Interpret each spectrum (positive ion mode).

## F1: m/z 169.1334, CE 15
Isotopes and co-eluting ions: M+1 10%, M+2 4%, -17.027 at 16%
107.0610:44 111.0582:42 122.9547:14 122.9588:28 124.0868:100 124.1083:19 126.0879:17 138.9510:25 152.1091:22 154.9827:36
Low-mass fragments fit 124.0868 C6H10N3+. No formula scored well. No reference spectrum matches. It comes off at 728 s.

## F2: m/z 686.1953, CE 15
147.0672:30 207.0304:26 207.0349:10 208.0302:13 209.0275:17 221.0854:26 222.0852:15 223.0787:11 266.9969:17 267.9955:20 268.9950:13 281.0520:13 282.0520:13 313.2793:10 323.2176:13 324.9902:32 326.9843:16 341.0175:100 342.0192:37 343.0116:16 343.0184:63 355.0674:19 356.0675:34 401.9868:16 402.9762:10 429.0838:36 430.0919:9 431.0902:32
Low-mass fragments fit 147.0672 C7H7N4+. No formula scored well. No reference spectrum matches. The spectrum may be mixed. It comes off at 726 s.

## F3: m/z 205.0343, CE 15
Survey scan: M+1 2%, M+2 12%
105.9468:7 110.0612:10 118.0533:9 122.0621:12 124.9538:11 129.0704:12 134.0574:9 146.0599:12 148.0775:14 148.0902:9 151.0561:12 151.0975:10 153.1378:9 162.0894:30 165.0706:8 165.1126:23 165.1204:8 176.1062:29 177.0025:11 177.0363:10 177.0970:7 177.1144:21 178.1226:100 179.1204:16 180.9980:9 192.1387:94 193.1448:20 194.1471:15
No formula scored well. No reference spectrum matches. It comes off at 799 s.

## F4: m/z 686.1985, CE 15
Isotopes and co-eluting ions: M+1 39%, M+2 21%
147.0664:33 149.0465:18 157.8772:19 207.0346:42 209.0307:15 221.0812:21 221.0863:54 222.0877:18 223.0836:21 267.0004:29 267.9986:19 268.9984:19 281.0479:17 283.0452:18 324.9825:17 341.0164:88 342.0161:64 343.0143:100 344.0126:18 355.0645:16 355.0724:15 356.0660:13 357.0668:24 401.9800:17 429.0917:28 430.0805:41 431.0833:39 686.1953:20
Low-mass fragments fit 149.0465 C6H5N4O+, 147.0664 C7H7N4+. No formula scored well. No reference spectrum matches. It comes off at 795 s.

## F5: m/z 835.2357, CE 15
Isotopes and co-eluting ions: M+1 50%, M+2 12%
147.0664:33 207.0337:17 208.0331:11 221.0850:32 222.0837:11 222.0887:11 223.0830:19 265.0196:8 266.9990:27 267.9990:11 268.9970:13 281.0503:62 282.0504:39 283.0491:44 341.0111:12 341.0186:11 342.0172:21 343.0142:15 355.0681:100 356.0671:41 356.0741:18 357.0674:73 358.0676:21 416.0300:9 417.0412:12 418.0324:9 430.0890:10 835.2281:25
Low-mass fragments fit 147.0664 C7H7N4+. No formula scored well. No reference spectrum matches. It comes off at 1013 s.

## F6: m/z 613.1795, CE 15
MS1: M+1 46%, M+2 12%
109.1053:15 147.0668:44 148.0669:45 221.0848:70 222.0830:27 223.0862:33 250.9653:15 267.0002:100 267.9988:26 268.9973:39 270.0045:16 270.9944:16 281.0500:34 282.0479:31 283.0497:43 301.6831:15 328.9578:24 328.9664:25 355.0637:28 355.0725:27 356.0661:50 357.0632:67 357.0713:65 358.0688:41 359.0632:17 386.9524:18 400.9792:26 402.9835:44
Low-mass fragments fit 147.0668 C7H7N4+. No formula scored well. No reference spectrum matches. It comes off at 1111 s.

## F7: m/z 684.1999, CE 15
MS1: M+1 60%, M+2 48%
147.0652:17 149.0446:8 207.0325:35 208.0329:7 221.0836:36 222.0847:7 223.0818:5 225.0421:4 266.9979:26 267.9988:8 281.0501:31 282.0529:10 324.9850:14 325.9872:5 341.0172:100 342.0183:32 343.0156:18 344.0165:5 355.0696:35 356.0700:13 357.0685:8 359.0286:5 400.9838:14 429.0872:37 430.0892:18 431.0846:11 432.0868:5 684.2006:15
Low-mass fragments fit 149.0446 C5H9O5+, 147.0652 C6H11O4+. No formula scored well. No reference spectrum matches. It comes off at 1064 s.

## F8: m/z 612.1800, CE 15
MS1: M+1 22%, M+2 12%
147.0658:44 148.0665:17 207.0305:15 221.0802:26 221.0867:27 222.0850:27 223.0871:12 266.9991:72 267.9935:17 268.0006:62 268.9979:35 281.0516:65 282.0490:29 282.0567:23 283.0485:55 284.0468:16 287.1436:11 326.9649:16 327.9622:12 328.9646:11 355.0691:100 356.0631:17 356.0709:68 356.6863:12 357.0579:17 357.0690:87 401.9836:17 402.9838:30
Low-mass fragments fit 147.0658 C6H11O4+. No formula scored well. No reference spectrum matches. It comes off at 1094 s.

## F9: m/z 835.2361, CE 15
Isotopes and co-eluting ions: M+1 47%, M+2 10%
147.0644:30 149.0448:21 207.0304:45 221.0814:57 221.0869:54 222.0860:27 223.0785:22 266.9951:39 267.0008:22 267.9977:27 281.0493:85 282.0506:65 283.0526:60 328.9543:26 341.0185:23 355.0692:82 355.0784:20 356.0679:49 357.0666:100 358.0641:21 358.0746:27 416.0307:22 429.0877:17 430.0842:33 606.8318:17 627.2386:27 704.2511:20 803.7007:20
Low-mass fragments fit 149.0448 C5H9O5+. No formula scored well. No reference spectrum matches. It comes off at 868 s.

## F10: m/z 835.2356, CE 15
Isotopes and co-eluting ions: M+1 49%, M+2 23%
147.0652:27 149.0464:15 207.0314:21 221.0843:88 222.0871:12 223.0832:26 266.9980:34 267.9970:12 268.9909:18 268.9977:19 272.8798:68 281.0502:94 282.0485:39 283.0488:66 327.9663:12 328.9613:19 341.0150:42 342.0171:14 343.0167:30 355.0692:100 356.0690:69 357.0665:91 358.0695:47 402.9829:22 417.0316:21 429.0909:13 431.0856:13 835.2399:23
Low-mass fragments fit 149.0464 C6H5N4O+, 147.0652 C6H11O4+. No formula scored well. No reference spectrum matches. It comes off at 1082 s.

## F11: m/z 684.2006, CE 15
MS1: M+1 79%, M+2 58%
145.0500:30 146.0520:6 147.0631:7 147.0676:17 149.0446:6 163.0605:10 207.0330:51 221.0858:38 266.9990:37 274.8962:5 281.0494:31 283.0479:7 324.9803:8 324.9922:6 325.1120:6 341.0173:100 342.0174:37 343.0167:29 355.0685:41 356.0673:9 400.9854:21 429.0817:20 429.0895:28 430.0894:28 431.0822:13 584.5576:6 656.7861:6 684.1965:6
Low-mass fragments fit 163.0605 C6H11O5+, 149.0446 C5H9O5+, 145.0500 C6H9O4+. No formula scored well. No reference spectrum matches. It comes off at 822 s.

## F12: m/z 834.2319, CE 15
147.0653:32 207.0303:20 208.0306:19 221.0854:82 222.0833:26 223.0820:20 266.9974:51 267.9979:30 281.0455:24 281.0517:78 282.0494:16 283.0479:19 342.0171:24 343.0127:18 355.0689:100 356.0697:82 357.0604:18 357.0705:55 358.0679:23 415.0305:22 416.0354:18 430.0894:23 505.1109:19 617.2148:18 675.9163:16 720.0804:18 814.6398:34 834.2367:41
Low-mass fragments fit 147.0653 C6H11O4+. No formula scored well. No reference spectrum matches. The spectrum may be mixed. It comes off at 893 s.

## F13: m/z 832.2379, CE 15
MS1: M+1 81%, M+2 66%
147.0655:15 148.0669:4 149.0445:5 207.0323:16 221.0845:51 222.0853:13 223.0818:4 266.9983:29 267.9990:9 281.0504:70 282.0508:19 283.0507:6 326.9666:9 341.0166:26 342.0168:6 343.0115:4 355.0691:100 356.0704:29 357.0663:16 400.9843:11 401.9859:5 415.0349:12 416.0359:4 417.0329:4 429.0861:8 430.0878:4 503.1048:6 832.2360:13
Low-mass fragments fit 149.0445 C5H9O5+, 147.0655 C6H11O4+. No formula scored well. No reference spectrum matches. It comes off at 914 s.

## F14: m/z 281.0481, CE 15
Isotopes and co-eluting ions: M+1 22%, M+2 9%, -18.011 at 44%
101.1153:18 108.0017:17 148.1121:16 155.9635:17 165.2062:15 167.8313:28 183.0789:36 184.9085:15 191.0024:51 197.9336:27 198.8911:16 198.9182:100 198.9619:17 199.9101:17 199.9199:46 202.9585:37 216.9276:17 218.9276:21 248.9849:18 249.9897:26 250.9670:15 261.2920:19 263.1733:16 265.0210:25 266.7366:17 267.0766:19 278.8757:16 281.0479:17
Tentative composition C15H15KOP+. May be an in-source fragment. Some main peaks are unassigned, so the spectrum may be mixed. It comes off at 777 s.

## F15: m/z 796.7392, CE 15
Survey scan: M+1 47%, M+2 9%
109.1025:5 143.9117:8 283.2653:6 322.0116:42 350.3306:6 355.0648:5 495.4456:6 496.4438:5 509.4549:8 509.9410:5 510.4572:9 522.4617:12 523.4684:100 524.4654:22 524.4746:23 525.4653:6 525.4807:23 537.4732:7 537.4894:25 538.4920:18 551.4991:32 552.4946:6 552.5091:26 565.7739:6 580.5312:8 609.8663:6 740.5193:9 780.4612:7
The ion is C49H98NO6+. A better scan would help confirm this. It comes off at 959 s.

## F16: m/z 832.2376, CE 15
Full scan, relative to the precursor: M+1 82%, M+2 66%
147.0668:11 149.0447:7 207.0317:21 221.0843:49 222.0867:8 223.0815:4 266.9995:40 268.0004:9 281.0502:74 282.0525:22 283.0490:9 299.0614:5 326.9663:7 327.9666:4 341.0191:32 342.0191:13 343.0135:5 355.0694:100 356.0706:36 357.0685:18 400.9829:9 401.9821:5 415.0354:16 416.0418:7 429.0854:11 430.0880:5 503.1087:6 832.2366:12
Low-mass fragments fit 149.0447 C5H9O5+, 147.0668 C7H7N4+. No formula scored well. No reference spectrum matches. It comes off at 1126 s.

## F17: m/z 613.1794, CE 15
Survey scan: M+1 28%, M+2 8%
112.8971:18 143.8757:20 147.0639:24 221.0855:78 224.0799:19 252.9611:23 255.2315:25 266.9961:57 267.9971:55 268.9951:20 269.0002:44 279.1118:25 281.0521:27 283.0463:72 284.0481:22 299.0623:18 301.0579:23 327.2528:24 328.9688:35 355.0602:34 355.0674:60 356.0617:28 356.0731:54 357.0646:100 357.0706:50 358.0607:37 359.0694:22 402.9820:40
No formula scored well. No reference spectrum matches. It comes off at 1224 s.

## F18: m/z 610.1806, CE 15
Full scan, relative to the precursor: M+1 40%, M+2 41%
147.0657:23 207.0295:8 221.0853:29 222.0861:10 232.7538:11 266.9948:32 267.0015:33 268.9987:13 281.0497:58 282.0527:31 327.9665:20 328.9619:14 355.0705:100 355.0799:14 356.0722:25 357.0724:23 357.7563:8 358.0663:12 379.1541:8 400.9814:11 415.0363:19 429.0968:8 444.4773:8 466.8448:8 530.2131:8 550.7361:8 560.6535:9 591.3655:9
Low-mass fragments fit 147.0657 C6H11O4+. No formula scored well. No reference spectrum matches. It comes off at 836 s.

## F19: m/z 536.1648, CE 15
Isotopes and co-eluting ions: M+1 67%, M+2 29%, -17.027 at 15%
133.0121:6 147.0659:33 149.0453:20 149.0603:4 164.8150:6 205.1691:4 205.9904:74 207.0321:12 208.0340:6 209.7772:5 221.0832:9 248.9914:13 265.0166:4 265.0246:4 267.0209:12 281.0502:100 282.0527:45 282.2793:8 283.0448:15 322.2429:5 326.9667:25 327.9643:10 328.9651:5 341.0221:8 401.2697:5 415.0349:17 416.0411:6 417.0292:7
Reads as siloxane background ion. It comes off at 943 s.

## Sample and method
Mass spectrometer: Waters SYNAPT G2-S
